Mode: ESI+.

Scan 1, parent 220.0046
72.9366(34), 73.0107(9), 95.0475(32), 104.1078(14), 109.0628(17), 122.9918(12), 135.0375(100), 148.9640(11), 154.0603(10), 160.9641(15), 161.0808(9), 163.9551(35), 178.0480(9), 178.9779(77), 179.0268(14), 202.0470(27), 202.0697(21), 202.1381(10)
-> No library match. No confident formula.

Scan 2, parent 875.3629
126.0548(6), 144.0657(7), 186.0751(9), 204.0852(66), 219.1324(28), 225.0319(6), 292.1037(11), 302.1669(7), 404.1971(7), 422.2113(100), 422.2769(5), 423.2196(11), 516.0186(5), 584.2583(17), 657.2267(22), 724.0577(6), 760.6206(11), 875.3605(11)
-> Ion formula probably C34H59N4O22+. Confidence 0.58.
Peak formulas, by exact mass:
  126.0548 C6H8NO2+
  144.0657 C6H10NO3+
  186.0751 C8H12NO4+
  292.1037 C11H18NO8+
  404.1971 C24H26N3O3+
  657.2267 C20H41N4O20+
  875.3605 precursor

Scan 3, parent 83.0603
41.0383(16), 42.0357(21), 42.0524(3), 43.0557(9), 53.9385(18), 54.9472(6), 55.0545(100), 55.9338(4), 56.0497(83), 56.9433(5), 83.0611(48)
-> Ion C4H7N2+, likely [M+H]+ of C4H6N2; structure open.

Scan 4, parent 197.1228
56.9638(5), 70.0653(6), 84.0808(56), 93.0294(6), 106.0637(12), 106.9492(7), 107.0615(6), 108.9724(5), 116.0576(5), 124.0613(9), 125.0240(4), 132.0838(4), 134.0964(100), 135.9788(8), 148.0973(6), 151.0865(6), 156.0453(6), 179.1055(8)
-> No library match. No confident formula.

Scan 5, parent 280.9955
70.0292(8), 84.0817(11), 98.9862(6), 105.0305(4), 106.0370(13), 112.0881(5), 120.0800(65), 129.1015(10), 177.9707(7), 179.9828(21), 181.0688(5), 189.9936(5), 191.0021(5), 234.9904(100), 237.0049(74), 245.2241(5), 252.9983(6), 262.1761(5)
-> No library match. No confident formula. Precursor loses CH2O2 to 234.9904. Small ions: 70.0292 C3H4NO+.

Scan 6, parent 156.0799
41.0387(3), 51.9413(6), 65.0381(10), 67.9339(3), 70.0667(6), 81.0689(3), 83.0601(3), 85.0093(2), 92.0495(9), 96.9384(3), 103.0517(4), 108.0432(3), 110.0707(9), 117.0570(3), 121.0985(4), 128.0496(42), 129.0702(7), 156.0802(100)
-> Ion formula probably C11H10N+. Confidence 0.81.
Peak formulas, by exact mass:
  41.0387 C3H5+
  65.0381 C5H5+ loss of C6H5N
  92.0495 C6H6N+ loss of C5H4
  128.0496 C9H6N+ loss of C2H4
  129.0702 C10H9+ loss of HCN
  156.0802 precursor

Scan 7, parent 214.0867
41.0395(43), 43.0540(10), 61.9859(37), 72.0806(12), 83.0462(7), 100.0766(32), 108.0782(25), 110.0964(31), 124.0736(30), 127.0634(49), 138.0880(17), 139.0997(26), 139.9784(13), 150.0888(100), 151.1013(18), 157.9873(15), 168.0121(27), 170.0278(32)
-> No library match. No confident formula. Small ions: 72.0806 C4H10N+, 43.0540 C3H7+.

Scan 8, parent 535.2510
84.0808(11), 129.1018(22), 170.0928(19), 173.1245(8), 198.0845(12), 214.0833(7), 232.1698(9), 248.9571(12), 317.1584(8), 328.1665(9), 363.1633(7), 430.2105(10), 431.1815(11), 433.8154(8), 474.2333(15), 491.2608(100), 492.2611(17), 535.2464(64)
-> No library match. No confident formula. Precursor loses CO2 to 491.2608. Small ions: 84.0808 C5H10N+.

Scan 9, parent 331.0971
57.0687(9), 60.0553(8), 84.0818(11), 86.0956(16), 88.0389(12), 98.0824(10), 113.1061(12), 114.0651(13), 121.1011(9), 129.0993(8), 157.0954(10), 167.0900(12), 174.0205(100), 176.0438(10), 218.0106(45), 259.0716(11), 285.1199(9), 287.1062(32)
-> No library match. No confident formula. Small ions: 121.1011 C9H13+, 88.0389 C3H6NO2+, 86.0956 C5H12N+.

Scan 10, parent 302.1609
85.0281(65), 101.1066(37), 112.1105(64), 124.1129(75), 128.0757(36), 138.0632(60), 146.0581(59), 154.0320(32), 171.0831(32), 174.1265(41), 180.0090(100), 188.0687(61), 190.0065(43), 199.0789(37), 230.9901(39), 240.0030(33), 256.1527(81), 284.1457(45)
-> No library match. No confident formula. Small ions: 101.1066 C5H13N2+, 85.0281 C4H5O2+.

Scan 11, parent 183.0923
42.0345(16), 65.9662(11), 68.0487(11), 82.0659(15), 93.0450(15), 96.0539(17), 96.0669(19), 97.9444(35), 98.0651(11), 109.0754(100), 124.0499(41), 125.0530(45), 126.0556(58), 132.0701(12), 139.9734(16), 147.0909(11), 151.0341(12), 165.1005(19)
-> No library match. No confident formula.

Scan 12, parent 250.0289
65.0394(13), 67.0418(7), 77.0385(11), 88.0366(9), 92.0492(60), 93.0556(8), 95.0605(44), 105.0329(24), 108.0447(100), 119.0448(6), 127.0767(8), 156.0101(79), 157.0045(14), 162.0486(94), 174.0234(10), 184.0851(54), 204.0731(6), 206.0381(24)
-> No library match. No confident formula. Small ions: 108.0447 C6H6NO+, 92.0492 C6H6N+, 77.0385 C6H5+.

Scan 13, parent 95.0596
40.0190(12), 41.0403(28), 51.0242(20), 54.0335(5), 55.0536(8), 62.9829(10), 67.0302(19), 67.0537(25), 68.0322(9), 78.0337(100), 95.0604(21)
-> Ion formula probably C5H7N2+. This spectrum alone may not be enough to confirm it. Confidence 0.60.
Peak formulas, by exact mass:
  40.0190 C2H2N+ loss of C3H5N
  54.0335 C3H4N+ loss of C2H3N
  55.0536 C4H7+ loss of CN2
  78.0337 C5H4N+ loss of NH3
  95.0604 precursor

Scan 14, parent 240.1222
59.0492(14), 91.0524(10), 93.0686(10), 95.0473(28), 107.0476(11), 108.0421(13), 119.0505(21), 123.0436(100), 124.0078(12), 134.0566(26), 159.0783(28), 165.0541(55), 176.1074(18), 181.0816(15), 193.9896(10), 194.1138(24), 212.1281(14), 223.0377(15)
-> Ion C12H18NO4+, likely [M+H]+ of C12H17NO4; structure open. Confidence 0.78.
Peak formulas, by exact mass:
  59.0492 C3H7O+
  123.0436 C7H7O2+
  165.0541 C9H9O3+ loss of C3H9NO
  176.1074 C11H14NO+ loss of CH2O2 + H2O
  212.1281 C11H18NO3+ loss of CO

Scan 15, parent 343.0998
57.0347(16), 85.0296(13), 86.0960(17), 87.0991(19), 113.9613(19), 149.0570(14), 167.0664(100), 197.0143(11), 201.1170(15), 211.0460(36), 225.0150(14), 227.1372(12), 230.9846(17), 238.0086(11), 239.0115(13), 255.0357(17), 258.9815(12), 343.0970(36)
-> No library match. No confident formula. Small ions: 86.0960 C5H12N+.

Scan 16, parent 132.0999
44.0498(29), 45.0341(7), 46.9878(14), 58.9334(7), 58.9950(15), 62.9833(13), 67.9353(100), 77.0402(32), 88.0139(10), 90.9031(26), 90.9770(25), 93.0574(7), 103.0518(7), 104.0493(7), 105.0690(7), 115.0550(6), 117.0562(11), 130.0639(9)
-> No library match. No confident formula.

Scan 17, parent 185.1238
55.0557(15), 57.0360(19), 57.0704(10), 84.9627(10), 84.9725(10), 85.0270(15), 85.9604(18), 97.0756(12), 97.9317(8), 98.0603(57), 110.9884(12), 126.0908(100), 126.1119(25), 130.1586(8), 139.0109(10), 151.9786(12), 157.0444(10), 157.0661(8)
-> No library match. No confident formula.

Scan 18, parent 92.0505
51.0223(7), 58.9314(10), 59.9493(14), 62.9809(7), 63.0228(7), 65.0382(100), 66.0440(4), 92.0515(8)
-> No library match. No confident formula. Small ions: 65.0382 C5H5+, 63.0228 C5H3+, 51.0223 C4H3+.

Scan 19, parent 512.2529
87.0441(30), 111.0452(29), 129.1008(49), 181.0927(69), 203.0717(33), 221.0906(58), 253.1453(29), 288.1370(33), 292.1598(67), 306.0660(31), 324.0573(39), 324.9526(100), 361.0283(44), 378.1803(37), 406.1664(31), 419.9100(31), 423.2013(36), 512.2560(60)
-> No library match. No confident formula. Small ions: 87.0441 C4H7O2+.

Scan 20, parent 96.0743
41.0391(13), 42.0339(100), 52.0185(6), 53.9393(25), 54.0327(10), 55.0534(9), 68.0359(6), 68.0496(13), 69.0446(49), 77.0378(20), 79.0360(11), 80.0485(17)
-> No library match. No confident formula.

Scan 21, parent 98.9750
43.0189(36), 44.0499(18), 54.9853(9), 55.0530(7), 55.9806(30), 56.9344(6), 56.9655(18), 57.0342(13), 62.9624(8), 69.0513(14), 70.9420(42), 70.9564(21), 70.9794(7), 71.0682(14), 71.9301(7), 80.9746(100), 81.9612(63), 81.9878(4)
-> Reads as inorganic or metal-containing ion. Confidence 0.80.

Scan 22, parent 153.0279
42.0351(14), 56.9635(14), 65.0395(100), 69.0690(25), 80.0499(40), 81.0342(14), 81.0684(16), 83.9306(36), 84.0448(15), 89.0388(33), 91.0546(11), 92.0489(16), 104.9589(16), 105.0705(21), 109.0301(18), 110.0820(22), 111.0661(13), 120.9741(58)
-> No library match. No confident formula. Small ions: 84.0448 C4H6NO+.

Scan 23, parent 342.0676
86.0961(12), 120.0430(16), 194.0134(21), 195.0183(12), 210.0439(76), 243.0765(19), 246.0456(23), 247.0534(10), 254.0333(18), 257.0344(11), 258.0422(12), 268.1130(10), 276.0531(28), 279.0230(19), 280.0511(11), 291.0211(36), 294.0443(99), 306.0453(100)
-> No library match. No confident formula. Small ions: 86.0961 C5H12N+.

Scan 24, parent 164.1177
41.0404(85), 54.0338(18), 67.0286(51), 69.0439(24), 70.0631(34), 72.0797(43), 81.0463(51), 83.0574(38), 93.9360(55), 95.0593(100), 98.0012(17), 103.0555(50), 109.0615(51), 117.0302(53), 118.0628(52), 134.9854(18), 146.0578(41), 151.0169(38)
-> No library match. No confident formula. Small ions: 69.0439 C3H5N2+, 67.0286 C3H3N2+, 54.0338 C3H4N+.

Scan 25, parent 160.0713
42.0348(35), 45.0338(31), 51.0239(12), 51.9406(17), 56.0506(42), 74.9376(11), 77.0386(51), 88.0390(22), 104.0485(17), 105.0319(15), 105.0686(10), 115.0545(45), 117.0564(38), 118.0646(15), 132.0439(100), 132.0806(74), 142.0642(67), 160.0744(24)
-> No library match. No confident formula. Small ions: 88.0390 C3H6NO2+, 45.0338 C2H5O+.

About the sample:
Source: Homo sapiens
Mass spectrometer: 6545 Q-TOF LC/MS
Title: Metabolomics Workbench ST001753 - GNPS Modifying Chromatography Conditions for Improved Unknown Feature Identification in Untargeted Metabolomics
Keywords: GNPS
